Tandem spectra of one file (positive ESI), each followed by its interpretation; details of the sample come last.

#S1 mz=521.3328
[86.097,655] (C5H12N+)
[182.078,305] (C4H12N3O5+)
[199.178,999]
[227.167,268] (C16H21N+•)
[227.176,778] (C12H23N2O2+)
[295.164,832]
[447.189,273]
[475.158,281]
[503.197,290]
[521.334,295] (C27H45N4O6+ (precursor))
Interpretation: Ion formula probably C27H45N4O6+. (p = 0.59). RT = 13.5 min.
Ranked candidates for C27H44N4O6 [M+H]+: COC(=O)C(Cc1ccc(O)cc1)NC(=O)C(NC(=O)C(CC(C)C)NC(=O)C(N)CC(C)C)C(C)C (0.10); not listed (0.90)

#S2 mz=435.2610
[72.082,999] (C4H10N+)
[86.098,328]
[120.086,233]
[129.099,268]
[166.085,732]
[171.111,495]
[225.163,249] (C17H21+)
[265.158,884] (C19H21O+)
[270.184,778] (C18H24NO+)
[322.146,382]
Interpretation: C22H35N4O5+; most likely C22H34N4O5 as [M+H]+. No structure assigned. This scan alone may not settle the call. (p = 0.71). RT = 13.5 min

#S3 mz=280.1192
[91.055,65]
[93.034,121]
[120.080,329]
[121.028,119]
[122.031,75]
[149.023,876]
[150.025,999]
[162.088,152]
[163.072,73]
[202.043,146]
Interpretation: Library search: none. No formula scored well. Small ions: 93.034 C6H5O+, 91.055 C7H7+. RT = 13.7 min

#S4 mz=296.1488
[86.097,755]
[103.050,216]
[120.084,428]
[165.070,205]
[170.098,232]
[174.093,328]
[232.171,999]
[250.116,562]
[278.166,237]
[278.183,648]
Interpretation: Ion formula probably C15H22NO5+. RT = 13.5 min

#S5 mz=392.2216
[69.071,66]
[86.098,999]
[120.082,81] (C8H10N+)
[149.024,245] (C8H5O3+)
[150.028,168]
[166.087,55] (C9H12NO2+)
[167.036,37]
[199.180,897] (C11H23N2O+)
[227.176,315] (C12H23N2O2+)
[279.170,147] (C15H23N2O3+)
Interpretation: Ion formula probably C17H34N3O5S+. This spectrum alone may not be enough to confirm it. (p = 0.53). RT = 13.7 min

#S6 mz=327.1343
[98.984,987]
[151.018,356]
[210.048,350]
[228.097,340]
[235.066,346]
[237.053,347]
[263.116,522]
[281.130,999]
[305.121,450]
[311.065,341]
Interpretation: Ion formula probably C18H19N2O4+. RT = 13.6 min

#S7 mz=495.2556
[213.107,35]
[251.135,38]
[251.152,31] (C15H20N2Na+)
[263.140,26]
[348.170,52]
[348.191,140]
[365.159,30] (C18H22N4NaO3+)
[366.174,30]
[407.150,32]
[495.256,999] (C25H36N4NaO5+ (precursor))
Interpretation: C25H36N4NaO5+; most likely C25H36N4O5 as [M+Na]+. No structure assigned. Likely class: Polypeptides. This ion alone may not settle the call. (p = 0.88). RT = 13.5 min

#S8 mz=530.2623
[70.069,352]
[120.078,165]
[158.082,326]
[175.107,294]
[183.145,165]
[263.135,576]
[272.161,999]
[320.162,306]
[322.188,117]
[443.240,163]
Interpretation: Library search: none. No formula scored well. Small ions: 158.082 C7H12NO3+. RT = 13.7 min

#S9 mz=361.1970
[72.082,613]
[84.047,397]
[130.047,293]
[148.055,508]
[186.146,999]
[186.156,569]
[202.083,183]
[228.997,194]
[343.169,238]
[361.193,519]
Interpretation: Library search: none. No formula scored well. RT = 13.5 min

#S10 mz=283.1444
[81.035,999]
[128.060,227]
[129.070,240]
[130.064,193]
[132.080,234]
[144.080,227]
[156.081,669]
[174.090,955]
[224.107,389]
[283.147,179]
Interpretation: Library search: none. No formula scored well. Small ions: 156.081 C11H10N+, 129.070 C10H9+. RT = 13.7 min

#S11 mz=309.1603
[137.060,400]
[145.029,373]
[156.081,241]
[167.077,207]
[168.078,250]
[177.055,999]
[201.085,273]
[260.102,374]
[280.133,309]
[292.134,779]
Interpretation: Ion formula probably C19H21N2O2+. Much of the strong signal is not assigned to this ion. RT = 13.6 min

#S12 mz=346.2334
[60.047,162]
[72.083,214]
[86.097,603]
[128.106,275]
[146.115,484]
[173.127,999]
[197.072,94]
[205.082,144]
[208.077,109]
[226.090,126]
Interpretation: Ion formula probably C16H32N3O5+. Much of the strong signal is not assigned to this ion. RT = 13.5 min

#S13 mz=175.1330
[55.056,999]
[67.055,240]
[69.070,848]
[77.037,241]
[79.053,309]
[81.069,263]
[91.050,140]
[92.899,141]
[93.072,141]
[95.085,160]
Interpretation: C9H19O3+; most likely C9H18O3 as [M+H]+. No structure assigned. RT = 13.6 min

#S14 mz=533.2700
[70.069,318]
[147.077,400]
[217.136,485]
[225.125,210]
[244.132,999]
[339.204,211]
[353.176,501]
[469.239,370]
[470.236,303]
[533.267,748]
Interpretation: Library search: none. No formula scored well. RT = 13.7 min

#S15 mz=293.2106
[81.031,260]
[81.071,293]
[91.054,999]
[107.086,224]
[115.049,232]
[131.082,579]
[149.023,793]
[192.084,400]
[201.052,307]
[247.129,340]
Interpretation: Ion formula probably C18H29O3+. This spectrum alone may not be enough to confirm it. RT = 13.7 min

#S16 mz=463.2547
[70.068,285]
[86.100,167]
[120.078,275]
[170.066,187] (C4H12NO6+)
[207.106,310]
[229.155,999] (C11H21N2O3+)
[245.194,169]
[330.190,179] (C16H28NO6+)
[341.997,266]
[463.254,309] (C23H35N4O6+ (precursor))
Interpretation: Ion formula probably C23H35N4O6+. (p = 0.57). RT = 13.4 min

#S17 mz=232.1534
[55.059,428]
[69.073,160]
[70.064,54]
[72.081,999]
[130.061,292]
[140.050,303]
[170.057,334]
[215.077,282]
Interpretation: Ion formula probably C11H22NO4+. Much of the strong signal is not assigned to this ion. RT = 13.5 min

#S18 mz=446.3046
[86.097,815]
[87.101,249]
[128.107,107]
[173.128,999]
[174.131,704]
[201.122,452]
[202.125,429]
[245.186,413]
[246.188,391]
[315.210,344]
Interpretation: C21H41N4O6+; most likely C21H40N4O6 as [M+H]+. No structure assigned. The selected precursor is its M+1 isotope peak. (p = 0.89). RT = 13.6 min

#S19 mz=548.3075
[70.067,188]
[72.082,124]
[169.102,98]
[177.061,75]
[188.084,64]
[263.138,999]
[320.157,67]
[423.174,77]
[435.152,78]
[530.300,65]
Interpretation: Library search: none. No formula scored well. Small ions: 169.102 C13H13+. RT = 13.6 min

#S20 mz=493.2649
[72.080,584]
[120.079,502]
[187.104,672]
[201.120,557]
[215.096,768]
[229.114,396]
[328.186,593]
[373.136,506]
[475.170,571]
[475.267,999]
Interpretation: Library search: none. No formula scored well. Small ions: 72.080 C4H10N+. RT = 13.6 min

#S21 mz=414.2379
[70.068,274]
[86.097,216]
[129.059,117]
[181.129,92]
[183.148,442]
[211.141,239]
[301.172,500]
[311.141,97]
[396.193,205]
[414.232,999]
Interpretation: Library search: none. No formula scored well. Small ions: 86.097 C5H12N+. RT = 13.7 min

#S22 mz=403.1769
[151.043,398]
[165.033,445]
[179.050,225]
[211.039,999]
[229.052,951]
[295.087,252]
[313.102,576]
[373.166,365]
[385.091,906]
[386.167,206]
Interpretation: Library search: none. No formula scored well. Precursor loses CH2O to 373.166. RT = 13.6 min

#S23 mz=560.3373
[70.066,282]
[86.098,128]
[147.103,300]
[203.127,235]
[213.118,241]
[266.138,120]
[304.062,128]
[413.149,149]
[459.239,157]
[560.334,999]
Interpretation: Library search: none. No formula scored well. Small ions: 86.098 C5H12N+, 70.066 C4H8N+. RT = 13.7 min

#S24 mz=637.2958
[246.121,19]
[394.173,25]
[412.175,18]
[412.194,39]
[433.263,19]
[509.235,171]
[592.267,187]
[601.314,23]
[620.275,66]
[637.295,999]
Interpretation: Ion formula C30H42N6NaO8+; adduct and structure open. This ion alone may not settle the call. RT = 13.6 min

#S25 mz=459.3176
[86.099,527]
[187.144,999] (C9H19N2O2+)
[211.077,293] (C14H11O2+)
[215.136,888]
[244.096,571] (C14H14NO3+)
[245.186,514] (C12H25N2O3+)
[265.140,164] (C10H21N2O6+)
[267.075,124]
[328.224,229] (C16H30N3O4+)
[441.188,159]
Interpretation: Ion formula probably C22H43N4O6+. (p = 0.68). RT = 13.6 min

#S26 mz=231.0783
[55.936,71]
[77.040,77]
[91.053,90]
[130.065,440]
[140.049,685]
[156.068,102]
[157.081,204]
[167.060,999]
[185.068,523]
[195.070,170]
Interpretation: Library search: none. No formula scored well. Small ions: 130.065 C9H8N+, 77.040 C6H5+. RT = 13.6 min

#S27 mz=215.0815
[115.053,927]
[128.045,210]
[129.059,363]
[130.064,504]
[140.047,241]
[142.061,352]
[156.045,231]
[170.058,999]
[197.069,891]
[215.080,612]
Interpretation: Ion formula C12H11N2O2+; adduct and structure open. This ion alone may not settle the call. RT = 13.5 min

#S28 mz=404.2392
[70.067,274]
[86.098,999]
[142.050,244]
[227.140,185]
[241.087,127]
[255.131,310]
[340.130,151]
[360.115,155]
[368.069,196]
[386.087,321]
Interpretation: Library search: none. No formula scored well. Small ions: 142.050 C6H8NO3+. RT = 13.7 min

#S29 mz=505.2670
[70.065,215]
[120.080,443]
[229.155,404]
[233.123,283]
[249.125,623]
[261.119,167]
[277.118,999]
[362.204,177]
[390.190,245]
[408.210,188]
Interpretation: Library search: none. No formula scored well. Small ions: 70.065 C4H8N+. RT = 13.7 min

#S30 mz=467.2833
[241.114,165]
[306.180,18] (C14H25N3NaO3+)
[308.196,77]
[324.189,28]
[336.191,19] (C15H27N3NaO4+)
[354.200,326]
[408.116,17]
[437.285,24]
[449.155,18]
[467.284,999] (C21H40N4NaO6+ (precursor))
Interpretation: Ion formula probably C21H40N4NaO6+. (p = 0.51). RT = 13.6 min

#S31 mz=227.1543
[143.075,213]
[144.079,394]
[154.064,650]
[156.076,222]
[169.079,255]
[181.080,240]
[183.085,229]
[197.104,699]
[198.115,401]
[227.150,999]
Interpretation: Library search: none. No formula scored well. RT = 13.7 min

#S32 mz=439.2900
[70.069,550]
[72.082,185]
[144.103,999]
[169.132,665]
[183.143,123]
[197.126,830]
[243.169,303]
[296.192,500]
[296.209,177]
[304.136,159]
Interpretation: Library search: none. No formula scored well. Small ions: 144.103 C7H14NO2+, 72.082 C4H10N+. RT = 13.7 min

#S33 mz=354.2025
[55.057,42]
[70.066,312] (C4H8N+)
[72.081,139] (C4H10N+)
[84.045,120] (C4H6NO+)
[86.097,30]
[116.076,81]
[138.090,28]
[144.102,999] (C7H14NO2+)
[161.082,36]
[183.108,285]
Interpretation: C17H28N3O5+; most likely C17H27N3O5 as [M+H]+. No structure assigned. (p = 0.79). RT = 13.5 min.
Ranked candidates for C17H27N3O5 [M+H]+: CCOC(=O)C1CCCN1C(=O)C(NC(=O)C1CCC(=O)N1)C(C)C (in silico) (0.14); not listed (0.86)

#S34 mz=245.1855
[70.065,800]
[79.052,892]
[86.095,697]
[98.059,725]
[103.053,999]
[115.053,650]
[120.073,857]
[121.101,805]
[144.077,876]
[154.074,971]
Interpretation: Ion formula probably C12H25N2O3+. This spectrum alone may not be enough to confirm it. RT = 13.7 min

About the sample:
Source given for the study: vinegar
Acquired on: Agilent 5977B,  TripleTOF5600
Material: commercial vinegar
Title: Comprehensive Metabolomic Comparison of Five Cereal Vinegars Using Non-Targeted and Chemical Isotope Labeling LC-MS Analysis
